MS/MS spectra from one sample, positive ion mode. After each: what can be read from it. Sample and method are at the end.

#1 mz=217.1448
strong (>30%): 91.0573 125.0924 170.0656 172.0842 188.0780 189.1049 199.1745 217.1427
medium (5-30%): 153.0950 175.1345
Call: Tentative composition C11H21O4+. This scan alone may not settle the call. Much of the strong signal is not assigned to this ion. Eluted at 266 s.

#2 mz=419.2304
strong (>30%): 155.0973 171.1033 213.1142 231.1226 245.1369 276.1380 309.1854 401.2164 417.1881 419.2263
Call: Candidate ion formulas, none certain: C22H32FN4OS+ 0.16. Neutral losses: H2O to 401.2164. Eluted at 249 s.

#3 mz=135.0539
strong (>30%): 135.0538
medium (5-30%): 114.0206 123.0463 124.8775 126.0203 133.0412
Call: Tentative composition C5H8N2NaO+. Another ion of the same compound would help confirm this. Eluted at 248 s.

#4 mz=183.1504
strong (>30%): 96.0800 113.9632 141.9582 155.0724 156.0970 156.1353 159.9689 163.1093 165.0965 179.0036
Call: Tentative composition C10H19N2O+. Another ion of the same compound would help confirm this. Much of the strong signal is not assigned to this ion. Eluted at 264 s.

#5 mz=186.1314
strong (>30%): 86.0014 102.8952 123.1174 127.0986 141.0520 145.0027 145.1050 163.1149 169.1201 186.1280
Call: Small ions: 123.1174 C9H15+. Eluted at 237 s.

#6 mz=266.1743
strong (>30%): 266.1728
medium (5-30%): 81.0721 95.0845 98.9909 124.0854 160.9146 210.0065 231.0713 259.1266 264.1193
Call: Tentative composition C13H25NNaO3+. Another ion of the same compound would help confirm this. Eluted at 248 s.

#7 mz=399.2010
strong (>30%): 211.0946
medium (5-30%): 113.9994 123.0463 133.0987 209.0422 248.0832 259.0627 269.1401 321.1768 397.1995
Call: Tentatively Azelaic acid, O=C(O)CCCCCCCC(=O)O (C9H16O4, [2M+Na]+). Another ion of the same compound would help confirm this. Estimated probability 0.63. Eluted at 192 s.

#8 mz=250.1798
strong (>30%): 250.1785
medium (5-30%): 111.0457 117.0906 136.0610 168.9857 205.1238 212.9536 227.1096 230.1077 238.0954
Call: The ion is C13H25NNaO2+. Another ion of the same compound would help confirm this. Eluted at 268 s.

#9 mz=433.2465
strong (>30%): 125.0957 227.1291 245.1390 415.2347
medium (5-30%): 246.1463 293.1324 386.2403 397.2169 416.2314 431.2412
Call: Tentative composition C21H37O9+. Eluted at 261 s.

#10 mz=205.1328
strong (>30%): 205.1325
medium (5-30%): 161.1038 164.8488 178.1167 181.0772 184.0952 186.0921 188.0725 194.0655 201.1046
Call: Tentative composition C10H18N2NaO+. This spectrum alone may not be enough to confirm it. Much of the strong signal is not assigned to this ion. Eluted at 234 s.

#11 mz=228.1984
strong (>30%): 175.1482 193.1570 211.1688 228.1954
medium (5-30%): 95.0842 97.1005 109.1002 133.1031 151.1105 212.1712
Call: The ion is C13H26NO2+. Eluted at 272 s.

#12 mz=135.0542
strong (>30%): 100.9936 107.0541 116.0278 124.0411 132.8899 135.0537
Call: Tentative composition C5H8N2NaO+. Another ion of the same compound would help confirm this. Much of the strong signal is not assigned to this ion. Eluted at 219 s.

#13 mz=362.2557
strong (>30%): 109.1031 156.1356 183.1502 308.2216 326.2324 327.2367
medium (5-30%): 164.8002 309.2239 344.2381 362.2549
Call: Neutral losses: 2 H2O to 326.2324, 3 H2O to 308.2216. Eluted at 201 s.

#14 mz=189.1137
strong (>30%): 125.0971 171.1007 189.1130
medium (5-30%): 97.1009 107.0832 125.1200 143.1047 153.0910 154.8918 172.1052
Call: Tentatively Azelaic acid, O=C(O)CCCCCCCC(=O)O (C9H16O4, [M+H]+). Estimated probability 0.67. Eluted at 192 s.
Structure candidates for C9H16O4 [M+H]+, most likely first: 0.67 Azelaic acid, O=C(O)CCCCCCCC(=O)O; 0.33 something else

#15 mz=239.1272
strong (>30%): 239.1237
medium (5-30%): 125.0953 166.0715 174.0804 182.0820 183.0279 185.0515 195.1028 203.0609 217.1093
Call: Tentative composition C11H20NaO4+. Eluted at 240 s.

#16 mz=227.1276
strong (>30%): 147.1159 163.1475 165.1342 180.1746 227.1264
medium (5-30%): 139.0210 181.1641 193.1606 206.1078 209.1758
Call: Not annotated. Eluted at 249 s.

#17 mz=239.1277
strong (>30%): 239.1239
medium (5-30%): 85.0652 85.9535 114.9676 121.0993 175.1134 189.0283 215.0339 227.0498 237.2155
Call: Tentative composition C11H20NaO4+. Another ion of the same compound would help confirm this. Much of the strong signal is not assigned to this ion. Eluted at 267 s.

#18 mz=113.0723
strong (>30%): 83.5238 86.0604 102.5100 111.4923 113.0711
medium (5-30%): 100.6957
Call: The ion is C5H9N2O+. This scan alone may not settle the call. Much of the strong signal is not assigned to this ion. Eluted at 274 s.

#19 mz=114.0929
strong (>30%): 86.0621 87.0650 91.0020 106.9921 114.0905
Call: Tentative composition C6H12NO+. This scan alone may not settle the call. Much of the strong signal is not assigned to this ion. Eluted at 254 s.

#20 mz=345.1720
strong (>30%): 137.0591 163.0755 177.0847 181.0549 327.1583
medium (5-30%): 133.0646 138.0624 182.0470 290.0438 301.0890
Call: Likely formula C20H24O5 ([M+H]+, ion C20H25O5+). Much of the strong signal is not assigned to this ion. Eluted at 185 s.

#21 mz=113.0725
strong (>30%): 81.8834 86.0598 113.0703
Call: Likely formula C5H8N2O ([M+H]+, ion C5H9N2O+). This scan alone may not settle the call. Estimated probability 0.81. Eluted at 242 s.
Structure candidates for C5H8N2O [M+H]+, most likely first: 0.13 morpholine-3-carbonitrile, N#CC1COCCN1; 0.87 something else

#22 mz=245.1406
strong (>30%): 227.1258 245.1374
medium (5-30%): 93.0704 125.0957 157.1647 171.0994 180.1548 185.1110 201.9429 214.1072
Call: Tentative composition C12H21O5+. Much of the strong signal is not assigned to this ion. Eluted at 186 s.

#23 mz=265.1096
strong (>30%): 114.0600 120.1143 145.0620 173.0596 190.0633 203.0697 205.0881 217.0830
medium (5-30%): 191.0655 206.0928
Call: Tentative composition C14H17O5+. Much of the strong signal is not assigned to this ion. Eluted at 191 s.

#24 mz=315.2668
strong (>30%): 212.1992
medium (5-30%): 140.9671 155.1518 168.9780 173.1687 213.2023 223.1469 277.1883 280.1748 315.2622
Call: Tentative composition C17H35N2O3+. Much of the strong signal is not assigned to this ion. Eluted at 246 s.

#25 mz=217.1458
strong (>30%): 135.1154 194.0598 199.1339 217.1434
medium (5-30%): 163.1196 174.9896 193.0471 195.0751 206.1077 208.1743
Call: Likely formula C11H20O4 ([M+H]+, ion C11H21O4+). Eluted at 243 s.

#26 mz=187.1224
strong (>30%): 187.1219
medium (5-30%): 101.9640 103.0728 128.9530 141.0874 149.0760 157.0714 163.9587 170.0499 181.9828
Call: The ion is C10H16N2Na+. Another ion of the same compound would help confirm this. Eluted at 261 s.

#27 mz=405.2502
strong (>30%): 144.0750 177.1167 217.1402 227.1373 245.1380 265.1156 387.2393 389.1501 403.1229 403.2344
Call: Tentative composition C21H35F2O5+. This scan alone may not settle the call. Much of the strong signal is not assigned to this ion. Eluted at 255 s.

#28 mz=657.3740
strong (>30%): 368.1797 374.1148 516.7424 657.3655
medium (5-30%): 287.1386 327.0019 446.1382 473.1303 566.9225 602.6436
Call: Tentative composition C28H58NaO15+. Another ion of the same compound would help confirm this. Much of the strong signal is not assigned to this ion. Eluted at 190 s.

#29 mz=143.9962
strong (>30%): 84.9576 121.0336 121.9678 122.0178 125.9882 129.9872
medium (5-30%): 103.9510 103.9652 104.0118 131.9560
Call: Reads as inorganic or metal-containing ion. This scan alone may not settle the call. Estimated probability 0.56. Eluted at 273 s.

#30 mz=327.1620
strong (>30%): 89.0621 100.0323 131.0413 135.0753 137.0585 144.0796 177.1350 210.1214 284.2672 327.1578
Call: The ion is C20H23O4+. Another ion of the same compound would help confirm this. Much of the strong signal is not assigned to this ion. Eluted at 186 s.

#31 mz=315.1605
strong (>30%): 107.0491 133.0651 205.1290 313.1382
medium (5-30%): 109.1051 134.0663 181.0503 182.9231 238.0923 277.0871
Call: Tentative composition C19H23O4+. This scan alone may not settle the call. Much of the strong signal is not assigned to this ion. Eluted at 200 s.

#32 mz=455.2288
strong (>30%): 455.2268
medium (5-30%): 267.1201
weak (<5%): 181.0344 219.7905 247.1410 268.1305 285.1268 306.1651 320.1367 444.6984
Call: The ion is C21H36NaO9+. Another ion of the same compound would help confirm this. Eluted at 265 s.

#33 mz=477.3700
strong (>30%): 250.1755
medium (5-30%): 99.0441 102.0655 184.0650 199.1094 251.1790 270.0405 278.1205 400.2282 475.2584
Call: The ion is C26H50N2NaO4+. Another ion of the same compound would help confirm this. Eluted at 274 s.

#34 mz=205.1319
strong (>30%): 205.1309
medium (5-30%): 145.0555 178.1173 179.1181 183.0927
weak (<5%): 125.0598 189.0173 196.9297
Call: Tentative composition C10H18N2NaO+. This scan alone may not settle the call. Eluted at 199 s.

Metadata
Source: Homo sapiens
Acquired on: maXis
Sample metadata: extract: ethanol-water (1:1); material: mobile phone surface swab; method: C18 reverse phase, ESI positive, maXis
Dataset: Trace detection of skin molecules on objects Volunteers 1-11 MS/MS Data
Accession: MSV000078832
